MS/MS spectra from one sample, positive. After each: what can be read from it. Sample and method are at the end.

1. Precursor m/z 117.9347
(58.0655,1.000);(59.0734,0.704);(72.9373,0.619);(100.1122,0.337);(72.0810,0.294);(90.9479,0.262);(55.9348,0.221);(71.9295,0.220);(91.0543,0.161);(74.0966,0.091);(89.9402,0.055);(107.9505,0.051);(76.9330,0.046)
Likely iron adduct ion: FeCH2O3+.

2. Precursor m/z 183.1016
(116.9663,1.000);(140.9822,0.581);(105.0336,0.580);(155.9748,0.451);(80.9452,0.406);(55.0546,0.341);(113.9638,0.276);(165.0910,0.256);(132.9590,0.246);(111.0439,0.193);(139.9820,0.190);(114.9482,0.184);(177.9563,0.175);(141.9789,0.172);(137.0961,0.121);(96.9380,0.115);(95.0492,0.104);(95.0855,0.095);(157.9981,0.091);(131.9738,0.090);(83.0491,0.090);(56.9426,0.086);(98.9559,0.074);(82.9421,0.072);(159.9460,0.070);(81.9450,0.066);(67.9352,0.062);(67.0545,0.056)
Ion formula probably C10H15O3+. Much of the strong signal is not assigned to this ion.

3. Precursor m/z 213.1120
(177.0915,1.000) C11H13O2+ loss of 2 H2O;(95.0496,0.921) C6H7O+ loss of C5H10O3;(69.9353,0.741);(88.0758,0.698);(55.0547,0.661) C4H7+ loss of C7H10O4;(79.0542,0.626) C6H7+ loss of C5H10O4;(93.0699,0.621) C7H9+ loss of C4H8O4;(118.9632,0.596);(107.0856,0.543) C8H11+ loss of C3H6O4;(195.1029,0.532);(91.0544,0.528) C7H7+ loss of C4H10O4;(67.0545,0.507) C5H7+ loss of C6H10O4;(81.0700,0.462) C6H9+ loss of C5H8O4;(149.0959,0.448) C10H13O+ loss of CH2O2 + H2O;(131.0852,0.290) C10H11+ loss of CH6O4;(159.0805,0.277) C11H11O+ loss of 3 H2O;(83.0855,0.254) C6H11+ loss of C5H6O4;(55.9349,0.248);(153.0912,0.238) C9H13O2+ loss of C2H4O2;(105.0702,0.224) C8H9+ loss of C3H8O4;(71.0494,0.191) C4H7O+ loss of C7H10O3;(146.9584,0.189);(117.0702,0.178) C9H9+ loss of C2H8O4;(55.0183,0.177) C3H3O+ loss of C8H14O3;(109.0650,0.177) C7H9O+ loss of C4H8O3;(141.0011,0.155);(213.1114,0.147) C11H17O4+ precursor;(116.9526,0.145)
C11H17O4+; most likely C11H16O4 as [M+H]+. No structure assigned.

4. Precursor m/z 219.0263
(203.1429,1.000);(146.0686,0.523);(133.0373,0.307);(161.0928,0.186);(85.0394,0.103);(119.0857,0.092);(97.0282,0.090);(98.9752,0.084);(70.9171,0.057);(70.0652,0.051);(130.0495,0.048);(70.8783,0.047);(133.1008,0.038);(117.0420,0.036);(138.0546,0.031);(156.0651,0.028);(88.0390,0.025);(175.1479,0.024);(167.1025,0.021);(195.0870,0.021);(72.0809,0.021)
By mass alone: 85.0394 C3H5N2O+, 70.0652 C4H8N+. No formula scored well. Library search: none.

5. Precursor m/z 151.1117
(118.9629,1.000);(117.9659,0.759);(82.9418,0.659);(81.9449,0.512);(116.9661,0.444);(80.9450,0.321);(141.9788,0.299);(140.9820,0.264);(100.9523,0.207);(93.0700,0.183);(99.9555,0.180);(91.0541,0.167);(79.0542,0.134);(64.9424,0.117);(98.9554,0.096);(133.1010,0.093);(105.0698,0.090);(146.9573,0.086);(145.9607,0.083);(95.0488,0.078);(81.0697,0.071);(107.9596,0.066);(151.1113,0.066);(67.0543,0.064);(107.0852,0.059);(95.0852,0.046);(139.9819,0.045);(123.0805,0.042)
Composition C10H15O+; not identified further. Much of the strong signal is not assigned to this ion.

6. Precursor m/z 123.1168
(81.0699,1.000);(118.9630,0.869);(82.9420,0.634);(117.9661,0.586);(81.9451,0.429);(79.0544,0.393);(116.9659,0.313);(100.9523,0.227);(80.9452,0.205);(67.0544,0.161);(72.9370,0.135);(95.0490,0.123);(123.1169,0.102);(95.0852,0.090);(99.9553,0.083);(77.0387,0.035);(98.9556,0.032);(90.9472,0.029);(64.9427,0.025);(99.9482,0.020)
Composition C9H15+; not identified further. Much of the strong signal is not assigned to this ion.

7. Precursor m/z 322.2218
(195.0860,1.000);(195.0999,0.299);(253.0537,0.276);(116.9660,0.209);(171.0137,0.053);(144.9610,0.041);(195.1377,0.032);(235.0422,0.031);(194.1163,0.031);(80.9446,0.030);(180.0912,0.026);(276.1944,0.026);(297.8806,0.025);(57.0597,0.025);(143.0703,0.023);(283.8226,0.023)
Formula candidates: C15H32NO6+ (score 0.15, explains 32%). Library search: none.

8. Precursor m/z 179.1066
(105.0697,1.000) C8H9+ loss of C3H6O2;(133.0646,0.848) C9H9O+ loss of C2H6O;(114.9707,0.717);(137.9865,0.438);(109.0646,0.315) C7H9O+ loss of C4H6O;(78.9497,0.257);(179.1067,0.226) C11H15O2+ precursor;(91.0540,0.217) C7H7+ loss of C4H8O2;(79.0541,0.169) C6H7+ loss of C5H8O2;(135.0999,0.159);(151.0750,0.154) C9H11O2+ loss of C2H4;(161.0956,0.153) C11H13O+ loss of H2O;(95.0489,0.140) C6H7O+ loss of C5H8O;(103.0538,0.134) C8H7+ loss of C3H8O2;(119.0853,0.069) C9H11+ loss of C2H4O2;(105.0447,0.059);(57.0338,0.056) C3H5O+ loss of C8H10O;(107.0488,0.056) C7H7O+ loss of C4H8O;(133.1004,0.050) C10H13+ loss of CH2O2;(81.0696,0.050) C6H9+ loss of C5H6O2;(136.1074,0.048);(96.9604,0.046);(165.0110,0.042);(155.0022,0.039);(80.9449,0.038);(116.9661,0.037);(95.0854,0.034);(155.9747,0.034)
C11H15O2+; most likely C11H14O2 as [M+H]+. No structure assigned.
Candidates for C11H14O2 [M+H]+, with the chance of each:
  Methyl isoeugenol, CC=Cc1ccc(OC)c(OC)c1 (0.07)
  5-phenylvaleric acid, O=C(O)CCCCc1ccccc1 (0.07)
  Ethyl 3-phenylpropionate, CCOC(=O)CCc1ccccc1 (0.06)
  none of these (0.80)

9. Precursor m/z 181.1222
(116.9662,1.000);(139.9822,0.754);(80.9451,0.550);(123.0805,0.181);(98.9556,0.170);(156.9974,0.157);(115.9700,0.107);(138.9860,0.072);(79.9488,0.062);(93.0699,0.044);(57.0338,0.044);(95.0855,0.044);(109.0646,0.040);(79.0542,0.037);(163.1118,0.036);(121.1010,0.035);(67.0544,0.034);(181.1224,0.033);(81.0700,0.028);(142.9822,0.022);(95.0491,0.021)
Composition C11H17O2+; not identified further. Much of the strong signal is not assigned to this ion.

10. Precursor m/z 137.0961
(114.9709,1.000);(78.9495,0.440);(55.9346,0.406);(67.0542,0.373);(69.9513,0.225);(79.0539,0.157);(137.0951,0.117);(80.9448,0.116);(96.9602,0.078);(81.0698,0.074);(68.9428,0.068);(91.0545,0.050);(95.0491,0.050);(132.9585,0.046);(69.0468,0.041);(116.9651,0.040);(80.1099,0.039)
Composition C9H13O+; not identified further. Much of the strong signal is not assigned to this ion.

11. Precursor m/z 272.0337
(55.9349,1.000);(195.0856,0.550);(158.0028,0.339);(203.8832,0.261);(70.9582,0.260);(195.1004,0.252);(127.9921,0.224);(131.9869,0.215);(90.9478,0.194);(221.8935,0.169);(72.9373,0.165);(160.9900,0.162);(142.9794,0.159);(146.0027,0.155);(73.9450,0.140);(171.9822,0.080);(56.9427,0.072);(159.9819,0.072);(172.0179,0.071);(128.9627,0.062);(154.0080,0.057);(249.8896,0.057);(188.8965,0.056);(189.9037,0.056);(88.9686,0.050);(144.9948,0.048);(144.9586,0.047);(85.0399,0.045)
Likely inorganic or metal-containing ion.

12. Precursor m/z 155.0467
(98.9842,1.000) H4O4P+ loss of C4H8;(55.9347,0.323);(72.9371,0.139);(113.9635,0.062);(67.0543,0.056);(114.9715,0.055);(128.9508,0.052);(116.9661,0.050);(146.9611,0.048);(109.1011,0.048);(90.9474,0.037);(131.9864,0.035);(131.9739,0.033);(95.0858,0.028)
[M+H]+ of C4H11O4P, probably Diethyl hydrogen phosphate, CCOP(=O)(O)OCC. Class: Organic phosphoric acids and derivatives.
Candidates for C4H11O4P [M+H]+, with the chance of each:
  Diethyl hydrogen phosphate, CCOP(=O)(O)OCC (0.86)
  none of these (0.14)

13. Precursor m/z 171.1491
(72.0444,1.000) C3H6NO+ loss of C6H13N;(89.0709,0.524) C3H9N2O+ loss of C6H10;(171.1485,0.408) C9H19N2O+ precursor;(55.0545,0.240) C4H7+ loss of C5H12N2O;(83.0854,0.208) C6H11+ loss of C3H8N2O;(118.9628,0.147);(148.9766,0.128);(69.9588,0.077);(82.9417,0.044);(89.9394,0.044);(116.9660,0.044);(71.9294,0.038);(107.9501,0.031);(130.9663,0.027);(72.9370,0.021);(69.0698,0.020)
C9H19N2O+; most likely C9H18N2O as [M+H]+. No structure assigned.
Candidates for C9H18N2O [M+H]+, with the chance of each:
  3-Cyclohexyl-1,1-dimethylurea, CN(C)C(=O)NC1CCCCC1 (0.27)
  none of these (0.73)

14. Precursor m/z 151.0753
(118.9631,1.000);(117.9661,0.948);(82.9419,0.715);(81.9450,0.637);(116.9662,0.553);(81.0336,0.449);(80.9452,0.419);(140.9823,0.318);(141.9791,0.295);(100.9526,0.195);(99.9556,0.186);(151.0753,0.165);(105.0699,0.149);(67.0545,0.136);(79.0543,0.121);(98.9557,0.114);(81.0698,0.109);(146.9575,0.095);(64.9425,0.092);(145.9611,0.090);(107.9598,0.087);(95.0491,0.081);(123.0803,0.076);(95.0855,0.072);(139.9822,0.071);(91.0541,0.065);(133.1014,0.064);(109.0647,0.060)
Ion formula probably C9H11O2+. Much of the strong signal is not assigned to this ion.

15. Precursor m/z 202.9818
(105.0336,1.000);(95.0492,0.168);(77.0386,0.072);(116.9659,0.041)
No formula scored well. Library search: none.
